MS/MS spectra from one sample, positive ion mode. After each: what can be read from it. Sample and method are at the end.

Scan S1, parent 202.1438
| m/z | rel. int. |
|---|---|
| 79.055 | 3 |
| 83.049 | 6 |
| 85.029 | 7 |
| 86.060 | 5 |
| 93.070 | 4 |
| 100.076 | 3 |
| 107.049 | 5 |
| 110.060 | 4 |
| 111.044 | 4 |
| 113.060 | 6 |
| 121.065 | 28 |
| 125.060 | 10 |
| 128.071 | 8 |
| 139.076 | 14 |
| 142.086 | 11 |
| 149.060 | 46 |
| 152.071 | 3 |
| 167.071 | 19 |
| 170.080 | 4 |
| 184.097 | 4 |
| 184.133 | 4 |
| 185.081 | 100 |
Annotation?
Best ion formula, uncertain: C10H20NO3+. Much of the strong signal is not assigned to this ion. Eluted at 3.2 min.

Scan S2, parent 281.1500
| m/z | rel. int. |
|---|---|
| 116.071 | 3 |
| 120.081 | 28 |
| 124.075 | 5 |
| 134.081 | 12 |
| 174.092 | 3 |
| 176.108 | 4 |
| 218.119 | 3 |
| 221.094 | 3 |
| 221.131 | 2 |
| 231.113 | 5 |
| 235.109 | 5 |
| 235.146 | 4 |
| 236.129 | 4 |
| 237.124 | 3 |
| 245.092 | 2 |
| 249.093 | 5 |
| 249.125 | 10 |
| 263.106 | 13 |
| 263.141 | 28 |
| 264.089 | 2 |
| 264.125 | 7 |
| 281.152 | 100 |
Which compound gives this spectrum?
Ion C14H21N2O4+, likely [M+H]+ of C14H20N2O4; structure open. Class: Carboxylic acids and derivatives. Eluted at 3.2 min.

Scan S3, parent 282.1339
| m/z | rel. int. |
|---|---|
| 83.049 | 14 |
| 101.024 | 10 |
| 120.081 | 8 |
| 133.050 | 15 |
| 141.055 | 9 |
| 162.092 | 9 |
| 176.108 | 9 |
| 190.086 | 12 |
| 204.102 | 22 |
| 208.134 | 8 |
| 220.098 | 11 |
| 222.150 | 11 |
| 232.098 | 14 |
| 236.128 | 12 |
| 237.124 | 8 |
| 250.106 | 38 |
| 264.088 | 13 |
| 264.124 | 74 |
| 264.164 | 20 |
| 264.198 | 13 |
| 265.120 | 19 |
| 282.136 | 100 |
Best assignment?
Ion C14H20NO5+, likely [M+H]+ of C14H19NO5; structure open. Eluted at 3.2 min.

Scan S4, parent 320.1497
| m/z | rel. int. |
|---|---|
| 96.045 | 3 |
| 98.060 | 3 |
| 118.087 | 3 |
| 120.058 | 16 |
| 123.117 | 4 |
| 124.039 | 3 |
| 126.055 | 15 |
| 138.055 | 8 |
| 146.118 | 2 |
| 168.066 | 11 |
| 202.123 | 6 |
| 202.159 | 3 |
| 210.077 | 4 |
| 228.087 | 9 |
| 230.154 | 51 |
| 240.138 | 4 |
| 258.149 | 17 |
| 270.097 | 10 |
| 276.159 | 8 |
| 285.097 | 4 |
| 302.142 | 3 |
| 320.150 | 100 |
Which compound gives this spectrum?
Best ion formula, uncertain: C17H22NO5+. Eluted at 3.3 min.

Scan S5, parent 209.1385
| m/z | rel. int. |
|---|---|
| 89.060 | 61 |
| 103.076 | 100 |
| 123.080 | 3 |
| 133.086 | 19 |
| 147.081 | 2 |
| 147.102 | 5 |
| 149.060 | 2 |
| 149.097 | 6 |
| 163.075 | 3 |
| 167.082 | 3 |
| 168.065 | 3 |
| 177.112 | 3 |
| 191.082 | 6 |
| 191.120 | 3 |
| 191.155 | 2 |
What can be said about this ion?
Likely COCCOCCOCCOCCO (C9H20O5, [M+H]+). Class: Organooxygen compounds. Eluted at 3.3 min.
Candidates for C9H20O5 [M+H]+, with the chance of each: COCCOCCOCCOCCO (0.81); something else (0.19)

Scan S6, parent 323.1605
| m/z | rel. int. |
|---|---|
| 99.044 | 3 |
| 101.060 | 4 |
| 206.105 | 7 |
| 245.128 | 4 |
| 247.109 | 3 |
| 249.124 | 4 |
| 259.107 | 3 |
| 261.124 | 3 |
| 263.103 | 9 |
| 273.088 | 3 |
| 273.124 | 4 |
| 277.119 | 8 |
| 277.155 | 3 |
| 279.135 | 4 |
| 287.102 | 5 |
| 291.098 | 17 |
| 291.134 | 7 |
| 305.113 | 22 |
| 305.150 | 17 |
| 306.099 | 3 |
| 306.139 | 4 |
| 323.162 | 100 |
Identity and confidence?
Best ion formula, uncertain: C16H23N2O5+. Eluted at 3.3 min.

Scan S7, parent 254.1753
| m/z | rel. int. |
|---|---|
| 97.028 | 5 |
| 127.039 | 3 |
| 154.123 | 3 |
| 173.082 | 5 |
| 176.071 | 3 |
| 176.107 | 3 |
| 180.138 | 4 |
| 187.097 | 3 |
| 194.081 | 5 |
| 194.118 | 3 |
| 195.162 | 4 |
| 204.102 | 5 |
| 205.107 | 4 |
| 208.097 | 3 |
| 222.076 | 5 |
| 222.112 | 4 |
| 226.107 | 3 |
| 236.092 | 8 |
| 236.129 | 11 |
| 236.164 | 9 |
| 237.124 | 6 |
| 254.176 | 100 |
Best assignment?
Mass differences fit H2O to 236.164. Fragments with one fitting formula: 154.123 C9H16NO+, 127.039 C6H7O3+, 97.028 C5H5O2+. Eluted at 3.3 min.

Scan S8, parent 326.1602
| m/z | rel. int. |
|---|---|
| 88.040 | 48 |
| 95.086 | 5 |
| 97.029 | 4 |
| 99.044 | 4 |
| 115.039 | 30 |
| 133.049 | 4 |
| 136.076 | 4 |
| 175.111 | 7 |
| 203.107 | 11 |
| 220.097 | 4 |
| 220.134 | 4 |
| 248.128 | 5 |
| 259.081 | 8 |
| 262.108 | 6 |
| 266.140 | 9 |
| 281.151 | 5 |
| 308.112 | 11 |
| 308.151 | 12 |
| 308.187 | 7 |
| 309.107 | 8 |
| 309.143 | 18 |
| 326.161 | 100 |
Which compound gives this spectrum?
Ion C16H24NO6+, likely [M+H]+ of C16H23NO6; structure open. Eluted at 3.3 min.

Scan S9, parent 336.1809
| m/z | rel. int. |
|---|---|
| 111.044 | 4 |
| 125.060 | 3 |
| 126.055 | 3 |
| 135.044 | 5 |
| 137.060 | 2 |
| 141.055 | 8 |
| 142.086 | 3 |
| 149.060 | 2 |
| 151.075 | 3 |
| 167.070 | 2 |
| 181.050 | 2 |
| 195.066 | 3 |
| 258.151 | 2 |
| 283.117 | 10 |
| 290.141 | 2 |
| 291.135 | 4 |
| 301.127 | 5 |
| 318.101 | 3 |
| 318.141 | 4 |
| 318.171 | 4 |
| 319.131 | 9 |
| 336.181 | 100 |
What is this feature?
Best ion formula, uncertain: C18H26NO5+. This spectrum alone may not be enough to confirm it. Eluted at 3.3 min.

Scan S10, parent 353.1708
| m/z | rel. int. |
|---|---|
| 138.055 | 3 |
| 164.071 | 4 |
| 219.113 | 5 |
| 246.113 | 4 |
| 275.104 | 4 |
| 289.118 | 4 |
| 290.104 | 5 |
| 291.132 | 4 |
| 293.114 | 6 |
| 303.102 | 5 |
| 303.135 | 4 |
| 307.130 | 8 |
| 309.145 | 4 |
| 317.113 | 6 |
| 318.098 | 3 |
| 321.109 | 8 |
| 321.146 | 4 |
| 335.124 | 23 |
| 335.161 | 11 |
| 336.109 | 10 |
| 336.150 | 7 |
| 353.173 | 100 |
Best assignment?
Mass differences fit H2O to 335.161, C2H6O to 307.130. Fragments with one fitting formula: 138.055 C7H8NO2+. Eluted at 3.3 min.

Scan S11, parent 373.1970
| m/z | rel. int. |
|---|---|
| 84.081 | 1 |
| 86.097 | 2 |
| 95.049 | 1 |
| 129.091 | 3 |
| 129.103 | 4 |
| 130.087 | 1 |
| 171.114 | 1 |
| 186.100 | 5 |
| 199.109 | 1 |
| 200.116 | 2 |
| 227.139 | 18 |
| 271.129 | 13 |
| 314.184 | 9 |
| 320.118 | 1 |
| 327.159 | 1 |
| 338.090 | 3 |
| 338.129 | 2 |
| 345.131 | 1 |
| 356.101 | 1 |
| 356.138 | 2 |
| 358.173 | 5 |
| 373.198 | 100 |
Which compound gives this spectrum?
Formula candidates: C17H29N2O7+ (score 0.45, explains 69%). Mass differences fit C6H10O4 to 227.139. Fragments with one fitting formula: 129.103 C6H13N2O+, 129.091 C7H13O2+, 95.049 C6H7O+, 86.097 C5H12N+, 84.081 C5H10N+. Eluted at 3.4 min.

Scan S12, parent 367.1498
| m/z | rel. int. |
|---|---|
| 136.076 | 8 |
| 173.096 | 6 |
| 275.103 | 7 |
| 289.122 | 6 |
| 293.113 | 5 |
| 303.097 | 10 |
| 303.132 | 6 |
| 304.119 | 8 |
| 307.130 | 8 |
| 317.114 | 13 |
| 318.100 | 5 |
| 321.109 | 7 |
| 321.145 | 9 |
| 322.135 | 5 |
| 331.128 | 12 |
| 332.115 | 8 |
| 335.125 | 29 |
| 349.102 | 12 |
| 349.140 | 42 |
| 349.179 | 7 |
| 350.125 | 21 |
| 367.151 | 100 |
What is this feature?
Best ion formula, uncertain: C17H23N2O7+. This scan alone may not settle the call. Eluted at 3.4 min.

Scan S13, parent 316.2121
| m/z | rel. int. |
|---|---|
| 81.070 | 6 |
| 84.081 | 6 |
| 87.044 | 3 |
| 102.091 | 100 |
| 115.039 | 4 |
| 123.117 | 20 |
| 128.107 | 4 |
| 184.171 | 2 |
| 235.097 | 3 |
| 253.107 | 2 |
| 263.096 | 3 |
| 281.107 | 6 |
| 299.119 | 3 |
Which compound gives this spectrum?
Ion C16H30NO5+, likely [M+H]+ of C16H29NO5; structure open. Eluted at 3.4 min.

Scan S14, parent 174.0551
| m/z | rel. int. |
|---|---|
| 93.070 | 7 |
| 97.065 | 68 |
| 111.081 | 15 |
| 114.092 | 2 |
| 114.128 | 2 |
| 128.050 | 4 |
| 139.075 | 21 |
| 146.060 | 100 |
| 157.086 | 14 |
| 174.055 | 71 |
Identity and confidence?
[M+H]+ of C10H7NO2; a weak lead is 2-quinolinecarboxylic acid, O=C(O)c1ccc2ccccc2n1 or something close to it. Eluted at 3.4 min.

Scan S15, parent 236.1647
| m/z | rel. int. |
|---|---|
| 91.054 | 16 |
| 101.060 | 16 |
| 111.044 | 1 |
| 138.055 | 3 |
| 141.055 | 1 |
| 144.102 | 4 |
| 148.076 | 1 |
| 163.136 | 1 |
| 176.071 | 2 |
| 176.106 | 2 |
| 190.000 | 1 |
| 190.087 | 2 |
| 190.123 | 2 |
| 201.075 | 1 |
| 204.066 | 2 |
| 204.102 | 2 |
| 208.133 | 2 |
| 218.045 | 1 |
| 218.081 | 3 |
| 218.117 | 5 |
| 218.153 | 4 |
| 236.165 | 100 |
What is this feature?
Ion formula C14H22NO2+; adduct and structure open. Eluted at 3.4 min.
Candidates, with the chance of each: benzyl-(4-methoxy-4-oxobutyl)-dimethylazanium, COC(=O)CCC[N+](C)(C)Cc1ccccc1 as [M]+ (0.24); 5-(1-phenylpropan-2-ylamino)pentanoic acid, CC(Cc1ccccc1)NCCCCC(=O)O as [M+H]+ (0.05); something else (0.71)

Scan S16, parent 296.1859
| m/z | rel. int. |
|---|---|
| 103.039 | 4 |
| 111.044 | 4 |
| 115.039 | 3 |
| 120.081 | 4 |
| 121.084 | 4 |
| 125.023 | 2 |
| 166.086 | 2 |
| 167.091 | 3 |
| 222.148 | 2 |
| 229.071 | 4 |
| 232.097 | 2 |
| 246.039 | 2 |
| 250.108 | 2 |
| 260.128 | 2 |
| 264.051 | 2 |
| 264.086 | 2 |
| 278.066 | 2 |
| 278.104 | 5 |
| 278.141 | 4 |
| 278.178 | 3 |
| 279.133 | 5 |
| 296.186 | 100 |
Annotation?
Best ion formula, uncertain: C16H26NO4+. This scan alone may not settle the call. Eluted at 3.4 min.

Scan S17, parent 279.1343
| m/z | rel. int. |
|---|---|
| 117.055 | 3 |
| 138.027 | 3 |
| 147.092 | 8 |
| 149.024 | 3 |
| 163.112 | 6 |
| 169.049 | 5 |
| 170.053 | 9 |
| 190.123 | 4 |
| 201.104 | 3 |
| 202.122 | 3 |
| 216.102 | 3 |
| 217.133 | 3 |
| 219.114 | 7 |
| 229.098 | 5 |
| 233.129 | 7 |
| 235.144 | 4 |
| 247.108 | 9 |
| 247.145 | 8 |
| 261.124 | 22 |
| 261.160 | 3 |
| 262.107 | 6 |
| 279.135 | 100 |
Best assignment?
Ion C14H19N2O4+, likely [M+H]+ of C14H18N2O4; structure open. Eluted at 3.5 min.

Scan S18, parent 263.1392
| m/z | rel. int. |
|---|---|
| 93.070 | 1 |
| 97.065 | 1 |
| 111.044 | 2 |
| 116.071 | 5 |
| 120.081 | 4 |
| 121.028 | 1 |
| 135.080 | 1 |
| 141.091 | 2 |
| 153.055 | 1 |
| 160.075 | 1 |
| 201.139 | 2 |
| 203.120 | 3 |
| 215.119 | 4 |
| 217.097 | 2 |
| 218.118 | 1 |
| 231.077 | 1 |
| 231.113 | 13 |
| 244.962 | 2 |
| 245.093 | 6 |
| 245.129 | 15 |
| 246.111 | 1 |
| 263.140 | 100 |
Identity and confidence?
Ion C14H19N2O3+, likely [M+H]+ of C14H18N2O3; structure open. Class: Carboxylic acids and derivatives. Eluted at 3.5 min.

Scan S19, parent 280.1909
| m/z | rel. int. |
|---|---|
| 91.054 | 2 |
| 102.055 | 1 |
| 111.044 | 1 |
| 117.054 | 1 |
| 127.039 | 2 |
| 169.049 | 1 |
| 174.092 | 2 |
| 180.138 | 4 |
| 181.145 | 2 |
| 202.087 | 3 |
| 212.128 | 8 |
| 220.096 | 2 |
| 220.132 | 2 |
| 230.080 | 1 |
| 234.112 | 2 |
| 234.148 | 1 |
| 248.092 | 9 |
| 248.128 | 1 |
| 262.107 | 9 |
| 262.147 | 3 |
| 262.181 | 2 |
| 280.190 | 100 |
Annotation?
Best ion formula, uncertain: C16H26NO3+. Eluted at 3.5 min.

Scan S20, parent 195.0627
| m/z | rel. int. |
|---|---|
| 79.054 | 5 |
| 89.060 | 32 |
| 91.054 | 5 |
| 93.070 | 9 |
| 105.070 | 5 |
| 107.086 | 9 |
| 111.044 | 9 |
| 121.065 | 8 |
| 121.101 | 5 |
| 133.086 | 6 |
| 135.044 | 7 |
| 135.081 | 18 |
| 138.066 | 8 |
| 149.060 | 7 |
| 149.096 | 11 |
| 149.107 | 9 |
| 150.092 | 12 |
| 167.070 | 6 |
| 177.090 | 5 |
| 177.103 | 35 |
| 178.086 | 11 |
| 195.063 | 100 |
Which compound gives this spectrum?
Ion C8H12NaO4+, likely [M+Na]+ of C8H12O4; structure open. Eluted at 3.5 min.

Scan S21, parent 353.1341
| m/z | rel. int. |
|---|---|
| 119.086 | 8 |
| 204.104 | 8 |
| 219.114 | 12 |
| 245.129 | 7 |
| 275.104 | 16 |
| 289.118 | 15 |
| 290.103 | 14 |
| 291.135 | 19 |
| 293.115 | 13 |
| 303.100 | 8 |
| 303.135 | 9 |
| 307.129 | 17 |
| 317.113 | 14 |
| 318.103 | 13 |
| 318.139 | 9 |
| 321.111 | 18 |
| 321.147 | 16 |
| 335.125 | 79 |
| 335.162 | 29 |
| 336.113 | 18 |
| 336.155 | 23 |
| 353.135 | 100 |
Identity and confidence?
Best ion formula, uncertain: C16H21N2O7+. This scan alone may not settle the call. Eluted at 3.5 min.

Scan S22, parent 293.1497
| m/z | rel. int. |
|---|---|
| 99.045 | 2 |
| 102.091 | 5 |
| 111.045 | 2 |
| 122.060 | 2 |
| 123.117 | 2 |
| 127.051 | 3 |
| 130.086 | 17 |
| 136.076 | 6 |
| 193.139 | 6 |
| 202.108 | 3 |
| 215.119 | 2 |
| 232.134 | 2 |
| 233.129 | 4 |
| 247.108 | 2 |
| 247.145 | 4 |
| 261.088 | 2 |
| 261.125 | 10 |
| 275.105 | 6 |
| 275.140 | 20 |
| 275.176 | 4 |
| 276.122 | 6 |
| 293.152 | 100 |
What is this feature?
Mass differences fit NH3 to 276.122, H2O to 275.140, CH4O to 261.125, CH2O2 to 247.145. Fragments with one fitting formula: 136.076 C8H10NO+, 130.086 C6H12NO2+, 127.051 C5H7N2O2+, 122.060 C7H8NO+, 111.045 C6H7O2+, 102.091 C5H12NO+, 99.045 C5H7O2+. Eluted at 3.5 min.

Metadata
Source given for the study: environmental samples
Preparation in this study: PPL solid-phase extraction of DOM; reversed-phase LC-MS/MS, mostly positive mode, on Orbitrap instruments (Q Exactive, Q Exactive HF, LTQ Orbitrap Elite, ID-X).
Method: laboratory 1
Material: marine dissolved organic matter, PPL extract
Extract: PPL solid-phase extraction
Study: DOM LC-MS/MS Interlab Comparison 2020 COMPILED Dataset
